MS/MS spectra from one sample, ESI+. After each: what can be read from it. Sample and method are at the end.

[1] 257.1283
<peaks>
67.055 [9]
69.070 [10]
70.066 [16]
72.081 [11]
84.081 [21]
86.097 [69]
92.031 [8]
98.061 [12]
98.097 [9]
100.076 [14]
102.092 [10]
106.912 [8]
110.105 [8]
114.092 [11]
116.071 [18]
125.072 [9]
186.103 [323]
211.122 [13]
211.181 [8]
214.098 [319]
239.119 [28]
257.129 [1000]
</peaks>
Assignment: Best ion formula, uncertain: C15H17N2O2+. Another ion of the same compound would help confirm this. Elutes at 6.9 min.

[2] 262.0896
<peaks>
59.050 [258] "C3H7O+"
62.061 [232] "C2H8NO+"
81.071 [27]
84.081 [26]
86.097 [30]
88.040 [20]
101.060 [1000] "C5H9O2+"
120.044 [13]
123.117 [16]
147.117 [34]
226.180 [86]
244.191 [40]
262.093 [106] "C14H16NO2S+ precursor"
</peaks>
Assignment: Best ion formula, uncertain: C14H16NO2S+. Estimated probability 0.64. Elutes at 6.9 min.

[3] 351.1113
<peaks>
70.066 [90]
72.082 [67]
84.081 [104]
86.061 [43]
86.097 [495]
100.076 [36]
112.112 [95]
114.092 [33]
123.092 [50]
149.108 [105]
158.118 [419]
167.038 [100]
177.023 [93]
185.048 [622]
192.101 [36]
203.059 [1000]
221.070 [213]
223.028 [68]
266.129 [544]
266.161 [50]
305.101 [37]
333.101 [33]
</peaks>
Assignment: Small ions: 158.118 C8H16NO2+, 149.108 C9H13N2+, 123.092 C7H11N2+, 112.112 C7H14N+, 86.097 C5H12N+, 84.081 C5H10N+, 72.082 C4H10N+, 70.066 C4H8N+. Elutes at 6.9 min.

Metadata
Sample origin: Caenorhabditis elegans
Instrument: Q Exactive HF
This injection: method: MS2 acquisition: top5; material: spent medium (exo-metabolome); genotype: glo-1 null mutant
Data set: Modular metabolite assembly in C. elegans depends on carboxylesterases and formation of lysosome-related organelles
